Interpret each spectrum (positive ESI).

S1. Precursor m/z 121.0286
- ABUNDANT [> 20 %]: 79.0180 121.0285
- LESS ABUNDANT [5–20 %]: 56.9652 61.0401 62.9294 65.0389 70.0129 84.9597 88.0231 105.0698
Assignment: Best ion formula, uncertain: C7H5O2+. Retention 103 s.

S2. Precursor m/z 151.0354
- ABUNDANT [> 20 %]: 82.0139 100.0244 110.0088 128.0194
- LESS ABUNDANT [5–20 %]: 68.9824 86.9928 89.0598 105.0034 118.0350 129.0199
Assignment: Probably not a sample metabolite as such: magnesium adduct ion, MgC5H7N2O2+. Retention 113 s.

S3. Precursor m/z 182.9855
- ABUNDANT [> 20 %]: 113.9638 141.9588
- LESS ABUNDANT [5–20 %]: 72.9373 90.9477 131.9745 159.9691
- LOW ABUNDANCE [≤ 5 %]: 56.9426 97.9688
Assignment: Likely inorganic or metal-containing ion. Retention 99 s.

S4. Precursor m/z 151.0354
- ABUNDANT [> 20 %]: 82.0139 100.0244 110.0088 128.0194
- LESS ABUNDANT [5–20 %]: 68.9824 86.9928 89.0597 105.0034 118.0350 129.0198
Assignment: Probably not a sample metabolite as such: magnesium adduct ion, MgC5H7N2O2+. Retention 102 s.

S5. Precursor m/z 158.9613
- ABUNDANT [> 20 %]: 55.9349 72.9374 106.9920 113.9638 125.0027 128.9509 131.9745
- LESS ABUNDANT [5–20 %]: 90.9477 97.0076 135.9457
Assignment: Likely inorganic or metal-containing ion. Retention 115 s.

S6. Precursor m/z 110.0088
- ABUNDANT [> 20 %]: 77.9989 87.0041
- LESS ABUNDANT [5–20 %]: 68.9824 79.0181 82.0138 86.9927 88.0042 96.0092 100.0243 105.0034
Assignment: Probably not a sample metabolite as such: magnesium adduct ion, MgC3H4NO2+. Retention 106 s.

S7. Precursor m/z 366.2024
- ABUNDANT [> 20 %]: 86.0964 [C5H12N+] 120.0809 [C8H10N+] 173.1286 [C8H17N2O2+ (C10H11NO3 lost)] 207.1129 [C11H15N2O2+ (C7H13NO3 lost)] 219.1338 [C9H19N2O4+ (C9H9NO lost)] 235.1076 [C12H15N2O3+ (C6H13NO2 lost)]
- LESS ABUNDANT [5–20 %]: 121.0842 132.1021 [C6H14NO2+] 162.0912 [C10H12NO+] 201.1237 [C9H17N2O3+ (C9H11NO2 lost)]
Assignment: C18H28N3O5+; most likely C18H27N3O5 as [M+H]+. No structure assigned. Class: Polypeptides. This scan alone may not settle the call. Retention 168 s.
Candidates for C18H27N3O5 [M+H]+, with the chance of each: Phe-Ser-Leu, CC(C)CC(NC(=O)C(CO)NC(=O)C(N)Cc1ccccc1)C(=O)O (28%) | Phe-Ser-Ile, CCC(C)C(NC(=O)C(CO)NC(=O)C(N)Cc1ccccc1)C(=O)O (6%) | other (66%)

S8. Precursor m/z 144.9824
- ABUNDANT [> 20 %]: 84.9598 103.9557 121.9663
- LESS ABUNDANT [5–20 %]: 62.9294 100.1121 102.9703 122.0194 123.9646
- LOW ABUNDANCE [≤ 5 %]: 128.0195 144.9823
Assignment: Likely inorganic or metal-containing ion. Retention 82 s.

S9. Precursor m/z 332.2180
- ABUNDANT [> 20 %]: 86.0964 [C5H12N+] 173.1286 [C8H17N2O2+ (C7H13NO3 lost)] 201.1236 [C9H17N2O3+ (C6H13NO2 lost)]
- LESS ABUNDANT [5–20 %]: 60.0447 [C2H6NO+] 87.0553 [C3H7N2O+] 132.1021 [C6H14NO2+] 160.0757 [C10H10NO+ (C5H20N2O4 lost)] 174.1319 202.0866 299.1021
Assignment: Tentatively Ser-Ile-Leu, CCC(C)C(NC(=O)C(N)CO)C(=O)NC(CC(C)C)C(=O)O or a related isomer (C15H29N3O5, [M+H]+). Class: Carboxylic acids and derivatives. Retention 157 s.
Candidates for C15H29N3O5 [M+H]+, with the chance of each: Ser-Ile-Ile, CCC(C)C(NC(=O)C(NC(=O)C(N)CO)C(C)CC)C(=O)O (16%) | Ser-Ile-Leu, CCC(C)C(NC(=O)C(N)CO)C(=O)NC(CC(C)C)C(=O)O (10%) | Ser-Leu-Leu, CC(C)CC(NC(=O)C(CC(C)C)NC(=O)C(N)CO)C(=O)O (4%) | Ser-Leu-Ile, CCC(C)C(NC(=O)C(CC(C)C)NC(=O)C(N)CO)C(=O)O (4%) | other (66%)

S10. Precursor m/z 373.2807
- ABUNDANT [> 20 %]: 84.0809 [C5H10N+] 86.0964 [C5H12N+] 129.1024 [C6H13N2O+]
- LESS ABUNDANT [5–20 %]: 130.1058 144.0656 [C6H10NO3+] 159.1129 [C7H15N2O2+] 161.0922 [C6H13N2O3+] 197.1652 [C11H21N2O+ (C7H16N2O3 lost)] 242.1860 [C12H24N3O2+ (C6H13NO2 lost)] 373.2807 [C18H37N4O4+ precursor]
Assignment: C18H37N4O4+; most likely C18H36N4O4 as [M+H]+. No structure assigned. Class: Polypeptides. Retention 108 s.
Candidates for C18H36N4O4 [M+H]+, with the chance of each: Lys-Leu-Leu, CC(C)CC(NC(=O)C(CC(C)C)NC(=O)C(N)CCCCN)C(=O)O (8%) | Lys-Leu-Ile, CCC(C)C(NC(=O)C(CC(C)C)NC(=O)C(N)CCCCN)C(=O)O (4%) | Lys-Ile-Leu, CCC(C)C(NC(=O)C(N)CCCCN)C(=O)NC(CC(C)C)C(=O)O (4%) | Lys-Ile-Ile, CCC(C)C(NC(=O)C(NC(=O)C(N)CCCCN)C(C)CC)C(=O)O (4%) | other (80%)

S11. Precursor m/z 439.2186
- ABUNDANT [> 20 %]: 110.0714 [C5H8N3+] 136.0759 [C8H10NO+] 159.0916 [C10H11N2+] 296.1503 [C15H22NO5+ (C5H9N3O2 lost)] 324.1453 [C16H22NO6+ (C4H9N3O lost)]
- LESS ABUNDANT [5–20 %]: 83.0604 [C4H7N2+] 165.0772 [C7H9N4O+] 281.1498 [C14H21N2O4+ (C6H10N2O3 lost)] 287.1389 [C16H19N2O3+ (C4H12N2O4 lost)] 304.1653 [C16H22N3O3+ (C4H9NO4 lost)]
Assignment: C20H31N4O7+; most likely C20H30N4O7 as [M+H]+. No structure assigned. Retention 118 s.

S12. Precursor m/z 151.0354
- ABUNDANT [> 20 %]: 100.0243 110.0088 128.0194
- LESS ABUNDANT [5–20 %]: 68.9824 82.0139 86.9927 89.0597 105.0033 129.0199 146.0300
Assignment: Probably not a sample metabolite as such: magnesium adduct ion, MgC5H7N2O2+. Retention 171 s.

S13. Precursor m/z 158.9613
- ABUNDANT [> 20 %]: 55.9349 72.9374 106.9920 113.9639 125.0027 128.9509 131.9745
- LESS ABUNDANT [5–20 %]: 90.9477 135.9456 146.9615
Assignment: Likely inorganic or metal-containing ion. Retention 104 s.

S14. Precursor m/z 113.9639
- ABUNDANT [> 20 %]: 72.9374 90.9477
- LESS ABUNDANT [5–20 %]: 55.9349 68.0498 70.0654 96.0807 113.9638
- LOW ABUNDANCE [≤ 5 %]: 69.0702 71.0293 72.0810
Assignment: Probably not a sample metabolite as such: iron adduct ion, FeC2H4NO+. Retention 84 s.

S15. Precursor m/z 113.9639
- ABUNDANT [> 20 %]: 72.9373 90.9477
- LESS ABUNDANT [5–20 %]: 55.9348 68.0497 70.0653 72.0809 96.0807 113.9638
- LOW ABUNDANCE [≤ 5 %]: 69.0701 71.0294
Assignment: Probably not a sample metabolite as such: iron adduct ion, FeC2H4NO+. Retention 107 s.

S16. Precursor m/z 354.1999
- ABUNDANT [> 20 %]: 241.1158 [C9H18N2NaO4+ (C6H11NO lost)] 354.1999 [C15H29N3NaO5+ precursor]
- LESS ABUNDANT [5–20 %]: 70.0654 [C4H8N+] 120.0809 [C8H10N+] 128.0320 [C3H7NNaO3+] 150.0584 154.0839 [C6H13NNaO2+] 177.1024 [C10H13N2O+ (C5H16NNaO4 lost)] 195.1108 [C8H16N2NaO2+ (C7H13NO3 lost)] 324.1891 [C14H27N3NaO4+ (CH2O lost)]
Assignment: C15H29N3NaO5+; most likely C15H29N3O5 as [M+Na]+. No structure assigned. Retention 151 s.

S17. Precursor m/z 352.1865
- ABUNDANT [> 20 %]: 86.0964 [C5H12N+] 136.0759 [C8H10NO+] 143.1181 [C7H15N2O+] 171.1128 [C8H15N2O2+ (C9H11NO3 lost)] 182.0814 [C9H12NO3+ (C8H14N2O2 lost)] 253.1521
- LESS ABUNDANT [5–20 %]: 120.0809 [C8H10N+] 140.0684 144.1214 165.0547 [C9H9O3+ (C8H17N3O2 lost)]
Assignment: Tentatively Gly-Leu-Tyr, CC(C)CC(NC(=O)CN)C(=O)NC(Cc1ccc(O)cc1)C(=O)O or a related isomer (C17H25N3O5, [M+H]+). Retention 136 s.
Candidates for C17H25N3O5 [M+H]+, with the chance of each: Gly-Leu-Tyr, CC(C)CC(NC(=O)CN)C(=O)NC(Cc1ccc(O)cc1)C(=O)O (15%) | Gly-Ile-Tyr, CCC(C)C(NC(=O)CN)C(=O)NC(Cc1ccc(O)cc1)C(=O)O (11%) | other (74%)

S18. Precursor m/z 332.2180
- ABUNDANT [> 20 %]: 173.1287 [C8H17N2O2+ (C7H13NO3 lost)] 201.1237 [C9H17N2O3+ (C6H13NO2 lost)]
- LESS ABUNDANT [5–20 %]: 72.0810 [C4H10N+] 74.0602 [C3H8NO+] 86.0965 [C5H12N+] 101.0710 [C4H9N2O+] 128.1072 [C7H14NO+] 129.1024 [C6H13N2O+] 174.1319
- LOW ABUNDANCE [≤ 5 %]: 132.1021
Assignment: C15H30N3O5+; most likely C15H29N3O5 as [M+H]+. No structure assigned. Class: Carboxylic acids and derivatives. Retention 121 s.
Candidates for C15H29N3O5 [M+H]+, with the chance of each: Thr-Val-Leu, CC(C)CC(NC(=O)C(NC(=O)C(N)C(C)O)C(C)C)C(=O)O (21%) | Thr-Val-Ile, CCC(C)C(NC(=O)C(NC(=O)C(N)C(C)O)C(C)C)C(=O)O (9%) | other (70%)

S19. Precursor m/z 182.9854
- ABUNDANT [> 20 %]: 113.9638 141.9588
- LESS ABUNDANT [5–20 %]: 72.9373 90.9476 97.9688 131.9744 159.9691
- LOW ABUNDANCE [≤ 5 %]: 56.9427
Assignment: Likely inorganic or metal-containing ion. Retention 121 s.

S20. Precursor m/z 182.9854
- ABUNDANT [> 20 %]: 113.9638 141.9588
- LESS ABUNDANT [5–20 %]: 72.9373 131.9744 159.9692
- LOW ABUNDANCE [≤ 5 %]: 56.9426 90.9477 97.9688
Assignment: Likely inorganic or metal-containing ion. Retention 131 s.

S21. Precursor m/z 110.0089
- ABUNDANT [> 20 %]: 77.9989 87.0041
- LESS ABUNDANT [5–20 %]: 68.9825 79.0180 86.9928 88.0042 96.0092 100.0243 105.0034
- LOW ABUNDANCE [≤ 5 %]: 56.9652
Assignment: Probably not a sample metabolite as such: magnesium adduct ion, MgC3H4NO2+. Retention 120 s.

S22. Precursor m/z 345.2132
- ABUNDANT [> 20 %]: 86.0965 [C5H12N+] 155.1180 [C8H15N2O+ (C7H14N2O4 lost)] 200.1397 [C9H18N3O2+ (C6H11NO3 lost)]
- LESS ABUNDANT [5–20 %]: 72.0810 [C4H10N+] 87.0553 [C3H7N2O+] 118.0863 [C5H12NO2+] 141.1024 [C7H13N2O+] 183.1131 [C9H15N2O2+ (C6H14N2O3 lost)] 201.1434 228.1342 [C10H18N3O3+ (C5H11NO2 lost)]
Assignment: Tentatively Asn-Ile-Val, CCC(C)C(NC(=O)C(N)CC(N)=O)C(=O)NC(C(=O)O)C(C)C or a related isomer (C15H28N4O5, [M+H]+). Retention 117 s.
Candidates for C15H28N4O5 [M+H]+, with the chance of each: Asn-Ile-Val, CCC(C)C(NC(=O)C(N)CC(N)=O)C(=O)NC(C(=O)O)C(C)C (29%) | Asn-Leu-Val, CC(C)CC(NC(=O)C(N)CC(N)=O)C(=O)NC(C(=O)O)C(C)C (7%) | other (64%)

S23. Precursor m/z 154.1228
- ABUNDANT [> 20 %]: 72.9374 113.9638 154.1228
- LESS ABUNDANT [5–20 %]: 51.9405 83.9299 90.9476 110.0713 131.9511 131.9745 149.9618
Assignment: Likely inorganic or metal-containing ion. Retention 88 s.

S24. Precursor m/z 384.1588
- ABUNDANT [> 20 %]: 136.0760 [C8H10NO+] 207.1130 [C11H15N2O2+ (C6H11NO3S lost)]
- LESS ABUNDANT [5–20 %]: 86.0965 [C5H12N+] 110.0714 [C5H8N3+] 133.0321 [C5H9O2S+] 150.0583 [C5H12NO2S+] 195.0881 235.1077 [C12H15N2O3+ (C5H11NO2S lost)] 265.0274 324.1448
Assignment: Tentatively Ala-Tyr-Met, CSCCC(NC(=O)C(Cc1ccc(O)cc1)NC(=O)C(C)N)C(=O)O or a related isomer (C17H25N3O5S, [M+H]+). Retention 110 s.
Candidates for C17H25N3O5S [M+H]+, with the chance of each: Ala-Tyr-Met, CSCCC(NC(=O)C(Cc1ccc(O)cc1)NC(=O)C(C)N)C(=O)O (63%) | other (37%)

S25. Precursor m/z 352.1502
- ABUNDANT [> 20 %]: 102.0550 [C4H8NO2+] 120.0809 [C8H10N+] 124.0395 [C6H6NO2+] 141.0661 [C6H9N2O2+] 159.0764 [C6H11N2O3+ (C10H11NO3 lost)] 166.0863 [C9H12NO2+ (C7H10N2O4 lost)] 187.0716 [C7H11N2O4+ (C9H11NO2 lost)]
- LESS ABUNDANT [5–20 %]: 84.0445 [C4H6NO+] 96.0444 [C5H6NO+] 277.1184 [C14H17N2O4+ (C2H5NO2 lost)]
Assignment: Tentatively Gly-Glu-Phe, NCC(=O)NC(CCC(=O)O)C(=O)NC(Cc1ccccc1)C(=O)O or a related isomer (C16H21N3O6, [M+H]+). Class: Carboxylic acids and derivatives. Retention 95 s.
Candidates for C16H21N3O6 [M+H]+, with the chance of each: Gly-Glu-Phe, NCC(=O)NC(CCC(=O)O)C(=O)NC(Cc1ccccc1)C(=O)O (68%) | Glu-Gly-Phe, NC(CCC(=O)O)C(=O)NCC(=O)NC(Cc1ccccc1)C(=O)O (4%) | other (28%)

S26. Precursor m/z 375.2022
- ABUNDANT [> 20 %]: 86.0965 [C5H12N+] 99.0553 [C4H7N2O+] 120.0809 [C8H10N+] 187.0867 [C11H11N2O+ (C8H16N2O3 lost)] 215.1389 [C10H19N2O3+ (C9H8N2O lost)] 230.1287 [C13H16N3O+ (C6H11NO3 lost)] 243.1337 [C11H19N2O4+ (C8H8N2 lost)] 258.1236 [C14H16N3O2+ (C5H11NO2 lost)]
- LESS ABUNDANT [5–20 %]: 116.0707 [C5H10NO2+] 132.0809 [C9H10N+]
Assignment: C19H27N4O4+; most likely C19H26N4O4 as [M+H]+. No structure assigned. Retention 158 s.
Candidates for C19H26N4O4 [M+H]+, with the chance of each: CCC(C)C(N)C(=O)NCC(=O)NC(Cc1c[nH]c2ccccc12)C(=O)O (32%) | CC(C)CC(NC(=O)CN)C(=O)NC(Cc1c[nH]c2ccccc12)C(=O)O (11%) | CC(C)CC(N)C(=O)NCC(=O)NC(Cc1c[nH]c2ccccc12)C(=O)O (8%) | CCC(C)C(NC(=O)CN)C(=O)NC(Cc1c[nH]c2ccccc12)C(=O)O (5%) | CCC(C)C(N)C(=O)NC(Cc1c[nH]c2ccccc12)C(=O)NCC(=O)O (5%) | other (39%)

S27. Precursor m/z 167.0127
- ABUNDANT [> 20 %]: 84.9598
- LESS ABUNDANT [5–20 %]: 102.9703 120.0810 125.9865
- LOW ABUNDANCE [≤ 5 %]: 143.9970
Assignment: Probably not a sample metabolite as such: calcium adduct ion, CaC5H7N2O2+. Retention 90 s.

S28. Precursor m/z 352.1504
- ABUNDANT [> 20 %]: 120.0809 [C8H10N+] 141.0661 [C6H9N2O2+] 159.0764 [C6H11N2O3+ (C10H11NO3 lost)] 166.0863 [C9H12NO2+ (C7H10N2O4 lost)] 187.0715 [C7H11N2O4+ (C9H11NO2 lost)]
- LESS ABUNDANT [5–20 %]: 91.8912 121.0845 160.0798 203.1186 [C12H15N2O+ (C4H7NO5 lost)] 251.1214
Assignment: Tentatively Gly-Glu-Phe, NCC(=O)NC(CCC(=O)O)C(=O)NC(Cc1ccccc1)C(=O)O or a related isomer (C16H21N3O6, [M+H]+). Class: Carboxylic acids and derivatives. Retention 108 s.
Candidates for C16H21N3O6 [M+H]+, with the chance of each: Gly-Glu-Phe, NCC(=O)NC(CCC(=O)O)C(=O)NC(Cc1ccccc1)C(=O)O (64%) | Glu-Gly-Phe, NC(CCC(=O)O)C(=O)NCC(=O)NC(Cc1ccccc1)C(=O)O (4%) | other (32%)

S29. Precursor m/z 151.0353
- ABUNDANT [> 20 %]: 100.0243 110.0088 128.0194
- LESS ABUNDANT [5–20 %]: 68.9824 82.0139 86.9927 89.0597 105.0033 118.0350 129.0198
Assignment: Probably not a sample metabolite as such: magnesium adduct ion, MgC5H7N2O2+. Retention 132 s.

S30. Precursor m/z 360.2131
- ABUNDANT [> 20 %]: 70.0654 [C4H8N+] 72.0810 [C4H10N+] 86.0965 [C5H12N+] 118.0863 [C5H12NO2+] 129.0660 [C5H9N2O2+] 197.1288 [C10H17N2O2+ (C6H13NO4 lost)] 215.1390 [C10H19N2O3+ (C6H11NO3 lost)]
- LESS ABUNDANT [5–20 %]: 84.0444 [C4H6NO+] 225.1232 [C11H17N2O3+ (C5H13NO3 lost)] 243.1336 [C11H19N2O4+ (C5H11NO2 lost)]
Assignment: Tentatively Glu-Ile-Val, CCC(C)C(NC(=O)C(N)CCC(=O)O)C(=O)NC(C(=O)O)C(C)C or a related isomer (C16H29N3O6, [M+H]+). Class: Polypeptides. Retention 119 s.
Candidates for C16H29N3O6 [M+H]+, with the chance of each: Glu-Ile-Val, CCC(C)C(NC(=O)C(N)CCC(=O)O)C(=O)NC(C(=O)O)C(C)C (34%) | Glu-Leu-Val, CC(C)CC(NC(=O)C(N)CCC(=O)O)C(=O)NC(C(=O)O)C(C)C (9%) | other (57%)

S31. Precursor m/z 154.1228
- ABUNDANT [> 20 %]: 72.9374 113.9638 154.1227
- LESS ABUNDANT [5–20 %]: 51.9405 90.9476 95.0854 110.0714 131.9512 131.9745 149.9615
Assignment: Likely inorganic or metal-containing ion. Retention 100 s.

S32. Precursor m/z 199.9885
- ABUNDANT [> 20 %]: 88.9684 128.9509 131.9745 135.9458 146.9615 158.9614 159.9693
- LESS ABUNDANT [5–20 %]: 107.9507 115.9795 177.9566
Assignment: Likely inorganic or metal-containing ion. Retention 84 s.

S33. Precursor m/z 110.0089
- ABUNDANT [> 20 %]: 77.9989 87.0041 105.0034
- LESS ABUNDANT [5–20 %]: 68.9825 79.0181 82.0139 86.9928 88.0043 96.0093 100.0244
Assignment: Probably not a sample metabolite as such: magnesium adduct ion, MgC3H4NO2+. Retention 82 s.

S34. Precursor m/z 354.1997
- ABUNDANT [> 20 %]: 255.1314 [C10H20N2NaO4+ (C5H9NO lost)] 354.1998 [C15H29N3NaO5+ precursor]
- LESS ABUNDANT [5–20 %]: 70.0654 [C4H8N+] 72.0810 [C4H10N+] 86.0964 [C5H12N+] 120.0809 [C8H10N+] 136.0760 [C8H10NO+] 142.0477 [C4H9NNaO3+] 152.0320 [C5H7NNaO3+] 241.1158 [C9H18N2NaO4+ (C6H11NO lost)]
Assignment: Best ion formula, uncertain: C15H29N3NaO5+. Retention 138 s.
Candidates for C15H29N3O5 [M+Na]+, with the chance of each: Leu-Ser-Ile, CCC(C)C(NC(=O)C(CO)NC(=O)C(N)CC(C)C)C(=O)O (6%) | Leu-Thr-Val, CC(C)CC(N)C(=O)NC(C(=O)NC(C(=O)O)C(C)C)C(C)O (5%) | Ile-Ser-Ile, CCC(C)C(N)C(=O)NC(CO)C(=O)NC(C(=O)O)C(C)CC (4%) | Ile-Leu-Ser, CCC(C)C(N)C(=O)NC(CC(C)C)C(=O)NC(CO)C(=O)O (3%) | other (82%)

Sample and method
Species: Homo sapiens
Instrument: Q Exactive
Study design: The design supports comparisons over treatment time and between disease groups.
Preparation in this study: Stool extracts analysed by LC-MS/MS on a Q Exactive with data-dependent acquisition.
Run details: time: week 0; material: feces; clinical group: Crohn's disease
Title: Untargeted Metabolomics Samples UCSD
